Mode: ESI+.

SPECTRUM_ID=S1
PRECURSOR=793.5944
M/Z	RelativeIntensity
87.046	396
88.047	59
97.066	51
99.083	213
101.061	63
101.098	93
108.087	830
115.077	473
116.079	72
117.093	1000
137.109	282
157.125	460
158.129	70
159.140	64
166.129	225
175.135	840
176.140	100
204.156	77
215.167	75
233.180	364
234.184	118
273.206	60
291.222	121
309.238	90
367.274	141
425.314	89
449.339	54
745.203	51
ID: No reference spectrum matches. Formula: undetermined. Fragments with one fitting formula: 137.109 C8H13N2+, 117.093 C6H13O2+, 115.077 C6H11O2+, 101.098 C6H13O+, 101.061 C5H9O2+, 87.046 C4H7O2+. Elutes at 9.9 min.

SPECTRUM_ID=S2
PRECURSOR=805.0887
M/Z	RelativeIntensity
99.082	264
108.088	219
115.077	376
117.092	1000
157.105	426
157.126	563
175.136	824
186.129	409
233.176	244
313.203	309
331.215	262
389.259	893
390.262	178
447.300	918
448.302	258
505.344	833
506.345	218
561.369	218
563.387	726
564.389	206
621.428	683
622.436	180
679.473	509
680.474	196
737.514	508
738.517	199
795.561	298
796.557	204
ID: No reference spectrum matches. Formula: undetermined. Fragments with one fitting formula: 115.077 C6H11O2+, 99.082 C6H11O+. Elutes at 9.8 min.

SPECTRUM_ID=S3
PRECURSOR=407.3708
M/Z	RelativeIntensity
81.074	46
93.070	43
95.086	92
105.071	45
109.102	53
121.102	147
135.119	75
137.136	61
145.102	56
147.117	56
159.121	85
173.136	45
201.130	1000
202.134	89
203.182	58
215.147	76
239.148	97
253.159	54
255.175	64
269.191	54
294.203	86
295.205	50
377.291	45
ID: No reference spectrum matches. Formula: undetermined. Fragments with one fitting formula: 135.119 C10H15+, 95.086 C7H11+. Elutes at 9.9 min.

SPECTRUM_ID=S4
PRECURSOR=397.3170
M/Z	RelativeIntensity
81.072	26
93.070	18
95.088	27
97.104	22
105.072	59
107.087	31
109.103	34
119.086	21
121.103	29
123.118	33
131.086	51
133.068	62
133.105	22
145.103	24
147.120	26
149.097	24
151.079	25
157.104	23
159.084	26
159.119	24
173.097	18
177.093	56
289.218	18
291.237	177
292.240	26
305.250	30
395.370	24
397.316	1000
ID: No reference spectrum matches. Formula: undetermined. Fragments with one fitting formula: 123.118 C9H15+, 121.103 C9H13+, 109.103 C8H13+, 107.087 C8H11+. Elutes at 9.8 min.

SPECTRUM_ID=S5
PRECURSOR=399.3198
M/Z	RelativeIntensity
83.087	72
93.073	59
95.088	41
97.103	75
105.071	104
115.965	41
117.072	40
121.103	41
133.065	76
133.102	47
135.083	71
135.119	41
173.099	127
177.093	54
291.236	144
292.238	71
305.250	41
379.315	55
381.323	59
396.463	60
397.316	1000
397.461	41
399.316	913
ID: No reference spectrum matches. Formula: undetermined. Fragments with one fitting formula: 97.103 C7H13+, 83.087 C6H11+. Elutes at 9.8 min.

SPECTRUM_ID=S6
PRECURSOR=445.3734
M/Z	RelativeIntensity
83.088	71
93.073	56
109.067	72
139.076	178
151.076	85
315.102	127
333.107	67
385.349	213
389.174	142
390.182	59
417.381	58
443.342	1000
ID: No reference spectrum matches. Formula: undetermined. Losses from the precursor: C2H4O2 to 385.349. Fragments with one fitting formula: 109.067 C7H9O+. Elutes at 10.3 min.

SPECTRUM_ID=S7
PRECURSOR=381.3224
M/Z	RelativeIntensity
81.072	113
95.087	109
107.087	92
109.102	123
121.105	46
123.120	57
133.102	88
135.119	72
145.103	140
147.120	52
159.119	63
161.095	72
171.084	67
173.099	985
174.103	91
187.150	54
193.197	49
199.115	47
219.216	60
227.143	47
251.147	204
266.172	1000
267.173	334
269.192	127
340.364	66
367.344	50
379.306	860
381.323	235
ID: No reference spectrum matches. Formula: undetermined. Fragments with one fitting formula: 109.102 C8H13+, 107.087 C8H11+, 95.087 C7H11+. Elutes at 9.5 min.

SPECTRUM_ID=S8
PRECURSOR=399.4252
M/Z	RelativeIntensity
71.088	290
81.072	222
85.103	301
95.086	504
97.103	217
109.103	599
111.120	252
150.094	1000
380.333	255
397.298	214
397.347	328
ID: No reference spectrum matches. Formula: undetermined. Fragments with one fitting formula: 109.103 C8H13+, 97.103 C7H13+, 95.086 C7H11+, 81.072 C6H9+. Elutes at 10.0 min.

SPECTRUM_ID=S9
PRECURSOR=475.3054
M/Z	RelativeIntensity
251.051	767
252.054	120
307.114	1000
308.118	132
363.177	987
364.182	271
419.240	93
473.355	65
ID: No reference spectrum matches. Tentative formulas, best first: C26H44NaO6+ (score 0.09, explains 78%). Elutes at 10.0 min.

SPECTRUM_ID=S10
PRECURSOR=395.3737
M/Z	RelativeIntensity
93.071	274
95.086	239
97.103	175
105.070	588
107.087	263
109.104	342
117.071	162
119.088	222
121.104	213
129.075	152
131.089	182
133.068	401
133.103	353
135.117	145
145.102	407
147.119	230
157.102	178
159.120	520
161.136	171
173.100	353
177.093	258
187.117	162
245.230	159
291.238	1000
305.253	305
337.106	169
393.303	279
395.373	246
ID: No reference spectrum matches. Formula: undetermined. Fragments with one fitting formula: 107.087 C8H11+, 97.103 C7H13+, 93.071 C7H9+. Elutes at 9.8 min.

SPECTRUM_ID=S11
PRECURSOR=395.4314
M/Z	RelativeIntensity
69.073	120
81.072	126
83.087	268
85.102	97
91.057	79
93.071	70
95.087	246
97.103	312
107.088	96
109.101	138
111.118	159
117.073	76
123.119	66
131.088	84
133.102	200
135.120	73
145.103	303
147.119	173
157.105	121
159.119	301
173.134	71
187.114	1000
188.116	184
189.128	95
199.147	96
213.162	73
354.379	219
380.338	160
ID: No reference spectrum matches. Formula: undetermined. Fragments with one fitting formula: 123.119 C9H15+, 111.118 C8H15+, 97.103 C7H13+, 95.087 C7H11+, 93.071 C7H9+, 85.102 C6H13+, 83.087 C6H11+, 81.072 C6H9+. Elutes at 10.1 min.

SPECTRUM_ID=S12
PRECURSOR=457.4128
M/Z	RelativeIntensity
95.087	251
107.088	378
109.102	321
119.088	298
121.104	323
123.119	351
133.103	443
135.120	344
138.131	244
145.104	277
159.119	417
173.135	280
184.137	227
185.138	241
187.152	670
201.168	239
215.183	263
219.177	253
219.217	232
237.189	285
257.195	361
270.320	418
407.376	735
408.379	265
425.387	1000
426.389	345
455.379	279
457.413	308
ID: Ion formula probably C30H53N2O+. Some main peaks are unassigned, so the spectrum may be mixed. Elutes at 9.2 min.

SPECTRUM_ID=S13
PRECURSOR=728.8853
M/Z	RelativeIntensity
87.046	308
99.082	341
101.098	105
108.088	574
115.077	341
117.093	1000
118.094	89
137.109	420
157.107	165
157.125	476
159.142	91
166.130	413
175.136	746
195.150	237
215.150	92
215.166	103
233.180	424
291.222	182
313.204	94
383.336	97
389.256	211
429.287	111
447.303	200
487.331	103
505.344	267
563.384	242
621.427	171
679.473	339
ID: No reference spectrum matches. Formula: undetermined. Fragments with one fitting formula: 137.109 C8H13N2+, 101.098 C6H13O+, 99.082 C6H11O+, 87.046 C4H7O2+. Elutes at 10.3 min.

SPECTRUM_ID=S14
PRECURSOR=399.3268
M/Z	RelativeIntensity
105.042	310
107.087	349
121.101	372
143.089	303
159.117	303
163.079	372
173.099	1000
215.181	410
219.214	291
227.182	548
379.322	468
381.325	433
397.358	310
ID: The ion is C27H43O2+. A better scan would help confirm this. Elutes at 9.6 min.

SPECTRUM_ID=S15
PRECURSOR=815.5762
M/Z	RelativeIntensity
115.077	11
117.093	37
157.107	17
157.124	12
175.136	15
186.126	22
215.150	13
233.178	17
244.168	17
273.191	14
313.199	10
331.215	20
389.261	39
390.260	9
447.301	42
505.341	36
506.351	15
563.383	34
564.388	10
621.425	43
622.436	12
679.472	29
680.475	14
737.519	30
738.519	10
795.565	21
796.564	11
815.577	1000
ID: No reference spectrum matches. Formula: undetermined. Losses from the precursor: HF to 795.565. Fragments with one fitting formula: 157.124 C9H17O2+, 115.077 C6H11O2+. Elutes at 9.8 min.

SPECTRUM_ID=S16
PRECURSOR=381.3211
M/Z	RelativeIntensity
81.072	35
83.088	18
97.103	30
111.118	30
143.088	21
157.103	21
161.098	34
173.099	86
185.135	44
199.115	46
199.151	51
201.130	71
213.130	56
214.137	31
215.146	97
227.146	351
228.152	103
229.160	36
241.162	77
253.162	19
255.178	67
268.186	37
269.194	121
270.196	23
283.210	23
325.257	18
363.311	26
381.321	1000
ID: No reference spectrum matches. Formula: undetermined. Fragments with one fitting formula: 111.118 C8H15+, 97.103 C7H13+, 83.088 C6H11+, 81.072 C6H9+. Elutes at 10.0 min.

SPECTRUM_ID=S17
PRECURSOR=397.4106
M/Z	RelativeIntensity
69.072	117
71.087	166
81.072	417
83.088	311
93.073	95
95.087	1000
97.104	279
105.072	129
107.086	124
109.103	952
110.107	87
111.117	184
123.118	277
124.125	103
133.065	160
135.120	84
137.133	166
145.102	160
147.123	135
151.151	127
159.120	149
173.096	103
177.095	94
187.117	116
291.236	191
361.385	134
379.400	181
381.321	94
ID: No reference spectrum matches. Formula: undetermined. Losses from the precursor: H2O to 379.400. Fragments with one fitting formula: 137.133 C10H17+, 123.118 C9H15+, 111.117 C8H15+, 109.103 C8H13+, 95.087 C7H11+, 83.088 C6H11+, 81.072 C6H9+, 71.087 C5H11+. Elutes at 9.8 min.

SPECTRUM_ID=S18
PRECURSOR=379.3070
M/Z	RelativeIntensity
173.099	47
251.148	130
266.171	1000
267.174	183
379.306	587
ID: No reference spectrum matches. Tentative formulas, best first: C20H43O6+ (score 0.26, explains 54%). Elutes at 9.4 min.

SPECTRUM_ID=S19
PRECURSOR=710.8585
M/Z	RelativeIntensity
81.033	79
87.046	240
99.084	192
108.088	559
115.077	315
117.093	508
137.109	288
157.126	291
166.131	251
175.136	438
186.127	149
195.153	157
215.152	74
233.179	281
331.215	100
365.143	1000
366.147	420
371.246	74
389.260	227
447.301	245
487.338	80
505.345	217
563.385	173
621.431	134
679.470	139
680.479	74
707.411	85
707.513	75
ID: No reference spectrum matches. Formula: undetermined. Fragments with one fitting formula: 137.109 C8H13N2+, 115.077 C6H11O2+. Elutes at 9.4 min.

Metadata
Species: Homo sapiens
Mass spectrometer: maXis
Preparation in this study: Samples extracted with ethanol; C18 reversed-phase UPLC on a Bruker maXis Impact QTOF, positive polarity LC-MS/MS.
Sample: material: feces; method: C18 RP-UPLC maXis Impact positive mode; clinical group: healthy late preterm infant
